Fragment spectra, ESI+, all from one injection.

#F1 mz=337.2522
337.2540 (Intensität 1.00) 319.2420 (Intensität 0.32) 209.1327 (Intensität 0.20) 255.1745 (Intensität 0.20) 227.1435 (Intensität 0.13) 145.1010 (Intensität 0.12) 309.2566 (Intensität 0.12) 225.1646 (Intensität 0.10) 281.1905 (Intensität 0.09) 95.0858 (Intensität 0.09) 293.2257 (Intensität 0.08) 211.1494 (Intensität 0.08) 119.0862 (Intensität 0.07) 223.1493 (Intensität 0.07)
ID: Ion formula probably C24H33O+. This scan alone may not settle the call. Confidence 0.89. tR 5.4 min.
Fragment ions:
  95.0858 = C7H11+
  119.0862 = C9H11+
  145.1010 = C11H13+
  209.1327 = C16H17+
  225.1646 = C17H21+
  227.1435 = C16H19O+
  255.1745 = C18H23O+ (C6H10 lost)
  281.1905 = C20H25O+ (C4H8 lost)
  293.2257 = C22H29+ (C2H4O lost)
  309.2566 = C23H33+ (CO lost)
  319.2420 = C24H31+ (H2O lost)
  337.2540 = C24H33O+ precursor

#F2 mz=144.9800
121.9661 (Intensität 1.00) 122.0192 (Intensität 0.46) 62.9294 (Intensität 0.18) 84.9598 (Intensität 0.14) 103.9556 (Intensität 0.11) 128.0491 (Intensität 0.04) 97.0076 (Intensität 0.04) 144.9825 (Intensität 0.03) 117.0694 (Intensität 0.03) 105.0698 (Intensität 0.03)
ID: Likely inorganic or metal-containing ion. Confidence 0.80. tR 5.5 min.

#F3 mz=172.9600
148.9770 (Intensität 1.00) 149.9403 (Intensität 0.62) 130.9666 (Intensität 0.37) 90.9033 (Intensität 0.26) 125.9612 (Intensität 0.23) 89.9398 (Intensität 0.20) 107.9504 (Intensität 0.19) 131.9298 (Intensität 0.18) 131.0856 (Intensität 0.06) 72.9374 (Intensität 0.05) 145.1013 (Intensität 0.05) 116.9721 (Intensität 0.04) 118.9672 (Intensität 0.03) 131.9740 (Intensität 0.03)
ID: Likely inorganic or metal-containing ion. Confidence 0.80. tR 5.5 min.

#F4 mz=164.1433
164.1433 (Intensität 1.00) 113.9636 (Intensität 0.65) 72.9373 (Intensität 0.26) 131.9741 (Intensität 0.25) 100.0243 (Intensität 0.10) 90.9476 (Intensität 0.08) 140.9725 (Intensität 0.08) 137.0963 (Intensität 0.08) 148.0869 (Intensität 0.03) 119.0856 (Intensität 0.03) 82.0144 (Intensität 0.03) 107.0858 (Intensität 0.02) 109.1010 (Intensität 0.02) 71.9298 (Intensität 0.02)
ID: Likely inorganic or metal-containing ion. This scan alone may not settle the call. Confidence 0.78. tR 5.5 min.

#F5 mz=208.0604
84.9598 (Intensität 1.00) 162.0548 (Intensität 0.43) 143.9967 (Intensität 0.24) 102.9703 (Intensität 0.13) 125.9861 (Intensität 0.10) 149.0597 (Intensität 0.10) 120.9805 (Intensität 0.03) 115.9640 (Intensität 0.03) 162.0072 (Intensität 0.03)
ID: C10H10NO4+; most likely C10H9NO4 as [M+H]+. No structure assigned. Much of the strong signal is not assigned to this ion. tR 5.6 min.

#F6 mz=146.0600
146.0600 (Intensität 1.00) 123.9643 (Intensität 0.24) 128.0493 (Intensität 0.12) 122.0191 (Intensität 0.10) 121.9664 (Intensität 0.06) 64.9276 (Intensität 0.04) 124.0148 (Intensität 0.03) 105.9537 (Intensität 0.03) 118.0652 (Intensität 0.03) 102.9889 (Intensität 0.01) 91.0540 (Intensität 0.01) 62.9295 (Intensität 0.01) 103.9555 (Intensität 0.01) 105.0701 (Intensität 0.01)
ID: Composition C9H8NO+; not identified further. tR 5.6 min.

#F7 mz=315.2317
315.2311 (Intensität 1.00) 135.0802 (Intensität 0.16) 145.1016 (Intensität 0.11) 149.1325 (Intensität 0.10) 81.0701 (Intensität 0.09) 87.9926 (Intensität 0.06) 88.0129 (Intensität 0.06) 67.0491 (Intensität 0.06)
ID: C21H31O2+; most likely C21H30O2 as [M+H]+. No structure assigned. Confidence 0.85. tR 5.7 min.
Fragment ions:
  81.0701 = C6H9+
  135.0802 = C9H11O+
  145.1016 = C11H13+
  149.1325 = C11H17+
  315.2311 = C21H31O2+ precursor
Structure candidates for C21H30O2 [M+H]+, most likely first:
  17beta-Hydroxy-7alpha,17-dimethylandrosta-1,4-dien-3-one, CC1CC2=CC(=O)C=CC2(C)C2CCC3(C)C(CCC3(C)O)C12 (42%)
  CCOc1ccc2c(c1)CCC1C2CCC2(C)C1CCC2(C)O (6%)
  CC1=C2CCC3C(CCC4(C)C3CCC4(C)O)C2(C)C=CC1=O (in silico) (3%)
  something else (49%)

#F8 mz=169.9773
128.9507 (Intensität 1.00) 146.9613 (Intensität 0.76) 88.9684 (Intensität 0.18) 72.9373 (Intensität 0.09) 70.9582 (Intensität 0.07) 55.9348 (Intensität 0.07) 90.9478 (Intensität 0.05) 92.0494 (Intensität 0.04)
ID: Likely inorganic or metal-containing ion. Confidence 0.80. tR 5.7 min.

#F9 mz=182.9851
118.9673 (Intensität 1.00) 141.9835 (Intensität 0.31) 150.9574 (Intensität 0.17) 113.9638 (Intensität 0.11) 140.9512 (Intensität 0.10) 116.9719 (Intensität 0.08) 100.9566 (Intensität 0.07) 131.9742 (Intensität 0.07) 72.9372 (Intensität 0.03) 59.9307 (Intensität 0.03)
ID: Likely inorganic or metal-containing ion. Confidence 0.80. tR 5.7 min.

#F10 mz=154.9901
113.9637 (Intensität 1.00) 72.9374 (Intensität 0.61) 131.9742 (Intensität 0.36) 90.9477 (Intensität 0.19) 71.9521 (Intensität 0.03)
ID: Likely inorganic or metal-containing ion. Confidence 0.80. tR 5.8 min.

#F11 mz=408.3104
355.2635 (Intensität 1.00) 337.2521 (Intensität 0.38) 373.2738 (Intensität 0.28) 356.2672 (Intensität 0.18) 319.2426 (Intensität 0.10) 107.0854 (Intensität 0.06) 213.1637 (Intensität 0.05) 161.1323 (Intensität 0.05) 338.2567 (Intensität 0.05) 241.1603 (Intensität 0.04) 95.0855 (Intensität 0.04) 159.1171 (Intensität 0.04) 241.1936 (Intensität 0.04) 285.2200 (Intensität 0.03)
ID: [M+NH4]+ of C24H38O4; probably 7alpha-hydroxy-3-oxo-5beta-cholan-24-oate, CC(CCC(=O)O)C1CCC2C3C(O)CC4CC(=O)CCC4(C)C3CCC12C or a near isomer. Confidence 0.83. tR 5.8 min.
Fragment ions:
  107.0854 = C8H11+
  161.1323 = C12H17+
  213.1637 = C16H21+
  319.2426 = C24H31+ (H11NO4 lost)
  337.2521 = C24H33O+ (H9NO3 lost)
  355.2635 = C24H35O2+ (2 H2O + NH3 lost)
  373.2738 = C24H37O3+ (H2O + NH3 lost)
Structure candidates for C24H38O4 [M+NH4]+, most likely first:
  12alpha-hydroxy-3-oxo-5beta-cholan-24-oate, CC(CCC(=O)O)C1CCC2C3CCC4CC(=O)CCC4(C)C3CC(O)C12C (28%)
  7alpha-hydroxy-3-oxo-5beta-cholan-24-oate, CC(CCC(=O)O)C1CCC2C3C(O)CC4CC(=O)CCC4(C)C3CCC12C (21%)
  CC(CCC(=O)O)C1CCC2C3CC(=O)C4CC(O)CCC4(C)C3CCC12C (3%)
  something else (48%)

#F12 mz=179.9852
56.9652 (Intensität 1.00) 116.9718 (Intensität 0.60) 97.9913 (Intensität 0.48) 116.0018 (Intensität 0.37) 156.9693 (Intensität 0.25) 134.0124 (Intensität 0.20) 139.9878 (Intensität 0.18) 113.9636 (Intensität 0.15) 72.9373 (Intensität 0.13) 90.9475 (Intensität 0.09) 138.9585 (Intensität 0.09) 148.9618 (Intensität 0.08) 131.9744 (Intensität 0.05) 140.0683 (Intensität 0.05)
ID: Likely inorganic or metal-containing ion. Confidence 0.80. tR 5.8 min.

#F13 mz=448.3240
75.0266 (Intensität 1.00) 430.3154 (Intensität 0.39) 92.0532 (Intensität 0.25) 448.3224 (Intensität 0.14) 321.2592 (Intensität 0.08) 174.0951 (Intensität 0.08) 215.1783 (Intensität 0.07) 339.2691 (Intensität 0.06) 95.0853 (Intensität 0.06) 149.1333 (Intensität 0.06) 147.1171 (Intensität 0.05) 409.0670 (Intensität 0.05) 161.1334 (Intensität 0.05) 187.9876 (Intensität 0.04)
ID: Ion formula probably C27H46NO2S+. Confidence 0.58. tR 5.9 min.
Fragment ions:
  75.0266 = C3H7S+
  92.0532 = C3H10NS+
  95.0853 = C7H11+
  147.1171 = C11H15+
  149.1333 = C11H17+
  161.1334 = C12H17+
  174.0951 = C8H16NOS+
  339.2691 = C24H35O+
  430.3154 = C27H44NOS+ (H2O lost)
  448.3224 = C27H46NO2S+ precursor
Structure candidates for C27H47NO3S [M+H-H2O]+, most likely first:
  CSCCNC(=O)CCC(C)C1CCC2C3C(O)CC4CC(O)CCC4(C)C3CCC12C (41%)
  CSCCNC(=O)CCC(C)C1CCC2C3CCC4CC(O)CCC4(C)C3CC(O)C12C (5%)
  something else (54%)

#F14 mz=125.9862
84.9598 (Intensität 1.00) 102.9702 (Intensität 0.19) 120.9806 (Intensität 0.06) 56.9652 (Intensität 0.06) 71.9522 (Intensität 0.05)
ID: Likely calcium adduct ion: CaC3H4NO2+. Confidence 0.65. tR 5.9 min.

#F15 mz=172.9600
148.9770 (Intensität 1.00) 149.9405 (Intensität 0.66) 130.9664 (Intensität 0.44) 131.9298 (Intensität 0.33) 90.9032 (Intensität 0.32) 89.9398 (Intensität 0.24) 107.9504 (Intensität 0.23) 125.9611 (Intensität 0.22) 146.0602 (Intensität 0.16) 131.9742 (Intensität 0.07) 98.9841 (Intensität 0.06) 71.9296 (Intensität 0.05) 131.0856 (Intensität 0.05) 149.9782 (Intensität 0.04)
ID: Likely inorganic or metal-containing ion. Confidence 0.80. tR 5.9 min.

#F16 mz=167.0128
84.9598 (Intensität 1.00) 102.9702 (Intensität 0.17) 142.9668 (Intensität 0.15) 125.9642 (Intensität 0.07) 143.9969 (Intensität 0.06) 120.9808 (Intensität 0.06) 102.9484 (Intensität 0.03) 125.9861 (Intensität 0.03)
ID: Likely inorganic or metal-containing ion. Confidence 0.80. tR 6.0 min.

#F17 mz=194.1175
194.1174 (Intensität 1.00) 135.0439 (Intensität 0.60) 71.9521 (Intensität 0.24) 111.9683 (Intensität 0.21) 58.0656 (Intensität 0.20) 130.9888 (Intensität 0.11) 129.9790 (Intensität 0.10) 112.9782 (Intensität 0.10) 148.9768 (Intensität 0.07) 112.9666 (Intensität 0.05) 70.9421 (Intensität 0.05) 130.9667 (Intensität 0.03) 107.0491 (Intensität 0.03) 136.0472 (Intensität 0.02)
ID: C11H16NO2+; most likely C11H16NO2 as [M]+. No structure assigned. tR 6.0 min.

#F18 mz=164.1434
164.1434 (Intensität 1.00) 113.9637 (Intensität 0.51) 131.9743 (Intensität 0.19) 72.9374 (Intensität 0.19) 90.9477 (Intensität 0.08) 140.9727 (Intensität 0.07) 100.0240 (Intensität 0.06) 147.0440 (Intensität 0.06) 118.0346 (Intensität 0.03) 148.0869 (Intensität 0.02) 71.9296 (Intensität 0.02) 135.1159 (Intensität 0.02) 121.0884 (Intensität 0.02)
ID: Likely inorganic or metal-containing ion. Confidence 0.80. tR 6.0 min.

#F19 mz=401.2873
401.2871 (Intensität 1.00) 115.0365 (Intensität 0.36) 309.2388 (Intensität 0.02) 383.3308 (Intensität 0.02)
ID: C20H42NaO6+; most likely C20H42O6 as [M+Na]+. No structure assigned. Confidence 0.85. tR 6.0 min.
Fragment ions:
  115.0365 = C3H8NaO3+
  309.2388 = C17H34NaO3+ (C3H8O3 lost)
  401.2871 = C20H42NaO6+ precursor

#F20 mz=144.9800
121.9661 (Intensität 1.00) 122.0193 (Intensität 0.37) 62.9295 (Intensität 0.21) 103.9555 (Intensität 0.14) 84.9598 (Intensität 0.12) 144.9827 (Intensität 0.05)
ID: Likely inorganic or metal-containing ion. Confidence 0.80. tR 6.1 min.

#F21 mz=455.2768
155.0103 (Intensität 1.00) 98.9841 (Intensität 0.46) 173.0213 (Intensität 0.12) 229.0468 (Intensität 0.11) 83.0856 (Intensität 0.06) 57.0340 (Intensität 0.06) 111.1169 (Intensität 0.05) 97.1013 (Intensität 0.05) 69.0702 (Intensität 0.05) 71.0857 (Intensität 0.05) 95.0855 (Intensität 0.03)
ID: A weak lead: LPG O-15:1, C21H43O8P, [M+H]+. Confidence 0.51. tR 6.2 min.
Fragment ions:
  57.0340 = C3H5O+
  69.0702 = C5H9+
  71.0857 = C5H11+
  83.0856 = C6H11+
  97.1013 = C7H13+
  98.9841 = H4O4P+
  111.1169 = C8H15+
  155.0103 = C3H8O5P+
  173.0213 = C3H10O6P+
  229.0468 = C6H14O7P+

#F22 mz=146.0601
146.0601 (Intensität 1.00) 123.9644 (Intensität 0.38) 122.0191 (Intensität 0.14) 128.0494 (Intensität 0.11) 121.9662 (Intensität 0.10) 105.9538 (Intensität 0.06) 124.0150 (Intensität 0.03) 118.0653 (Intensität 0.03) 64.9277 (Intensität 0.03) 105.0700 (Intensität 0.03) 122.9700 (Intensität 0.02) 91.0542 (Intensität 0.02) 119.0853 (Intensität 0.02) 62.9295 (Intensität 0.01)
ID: Composition C9H8NO+; not identified further. tR 6.2 min.

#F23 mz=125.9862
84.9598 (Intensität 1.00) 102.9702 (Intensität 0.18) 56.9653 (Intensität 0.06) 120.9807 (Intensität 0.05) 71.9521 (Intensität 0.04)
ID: Likely calcium adduct ion: CaC3H4NO2+. Confidence 0.65. tR 6.2 min.

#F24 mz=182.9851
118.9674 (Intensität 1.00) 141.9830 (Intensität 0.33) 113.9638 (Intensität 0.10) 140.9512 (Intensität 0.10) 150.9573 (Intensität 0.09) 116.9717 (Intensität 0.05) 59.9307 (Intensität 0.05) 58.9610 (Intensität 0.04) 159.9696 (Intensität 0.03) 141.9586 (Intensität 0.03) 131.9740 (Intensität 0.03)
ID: Likely inorganic or metal-containing ion. Confidence 0.80. tR 6.2 min.

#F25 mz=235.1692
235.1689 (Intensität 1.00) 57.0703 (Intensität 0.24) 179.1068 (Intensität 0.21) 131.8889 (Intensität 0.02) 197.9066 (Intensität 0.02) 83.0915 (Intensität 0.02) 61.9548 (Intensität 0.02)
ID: [M+H]+ of C15H22O2; best candidate, uncertain: 3,5-Ditert-butyl-4-hydroxybenzaldehyde, CC(C)(C)c1cc(C=O)cc(C(C)(C)C)c1O. Confidence 0.51. tR 6.3 min.
Fragment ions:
  57.0703 = C4H9+
  179.1068 = C11H15O2+ (C4H8 lost)
  235.1689 = C15H23O2+ precursor
Structure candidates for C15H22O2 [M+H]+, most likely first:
  3,5-Ditert-butyl-4-hydroxybenzaldehyde, CC(C)(C)c1cc(C=O)cc(C(C)(C)C)c1O (51%)
  3,5-Di-tert-butylsalicylaldehyde, CC(C)(C)c1cc(C=O)c(O)c(C(C)(C)C)c1 (8%)
  2-methylpropyl 4-tert-butylbenzoate, CC(C)COC(=O)c1ccc(C(C)(C)C)cc1 (3%)
  something else (38%)

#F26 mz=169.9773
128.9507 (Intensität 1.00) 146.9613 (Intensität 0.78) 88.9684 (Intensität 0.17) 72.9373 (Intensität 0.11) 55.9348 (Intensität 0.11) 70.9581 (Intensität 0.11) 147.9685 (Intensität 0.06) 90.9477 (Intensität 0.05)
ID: Likely inorganic or metal-containing ion. Confidence 0.80. tR 6.3 min.

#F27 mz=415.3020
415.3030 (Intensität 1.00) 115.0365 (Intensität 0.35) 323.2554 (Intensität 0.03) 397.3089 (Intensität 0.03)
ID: Ion formula probably C21H44NaO6+. This scan alone may not settle the call. Confidence 0.82. tR 6.4 min.
Fragment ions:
  115.0365 = C3H8NaO3+
  323.2554 = C18H36NaO3+ (C3H8O3 lost)
  415.3030 = C21H44NaO6+ precursor

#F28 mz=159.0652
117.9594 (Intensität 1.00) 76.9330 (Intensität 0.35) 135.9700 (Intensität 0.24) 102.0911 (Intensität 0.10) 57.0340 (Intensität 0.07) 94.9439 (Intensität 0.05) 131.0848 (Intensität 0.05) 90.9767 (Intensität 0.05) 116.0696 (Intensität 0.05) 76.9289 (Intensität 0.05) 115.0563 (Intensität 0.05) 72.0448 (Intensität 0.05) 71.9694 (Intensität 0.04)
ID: Likely inorganic or metal-containing ion. Confidence 0.80. tR 6.4 min.

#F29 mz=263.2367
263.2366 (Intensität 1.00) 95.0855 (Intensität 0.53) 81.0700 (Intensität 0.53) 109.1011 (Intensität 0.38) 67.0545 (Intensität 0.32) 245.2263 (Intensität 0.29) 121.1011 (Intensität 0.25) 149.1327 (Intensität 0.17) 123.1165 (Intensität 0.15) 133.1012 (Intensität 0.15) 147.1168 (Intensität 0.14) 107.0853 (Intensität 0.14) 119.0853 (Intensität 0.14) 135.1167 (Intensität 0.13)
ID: Composition C18H31O+; not identified further. Confidence 1.00. tR 6.4 min.
Fragment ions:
  67.0545 = C5H7+
  81.0700 = C6H9+
  95.0855 = C7H11+
  107.0853 = C8H11+
  109.1011 = C8H13+
  119.0853 = C9H11+
  121.1011 = C9H13+
  123.1165 = C9H15+
  133.1012 = C10H13+
  135.1167 = C10H15+
  147.1168 = C11H15+
  149.1327 = C11H17+
  245.2263 = C18H29+ (H2O lost)
  263.2366 = C18H31O+ precursor

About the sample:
Sample origin: Rattus norvegicus
Acquired on: Q Exactive
Material: cecum
Method: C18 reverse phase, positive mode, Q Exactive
Setting: site NY
Extract: 50% MeOH
Dataset: CMI - SEED - Cecum Metabolomics
Accession: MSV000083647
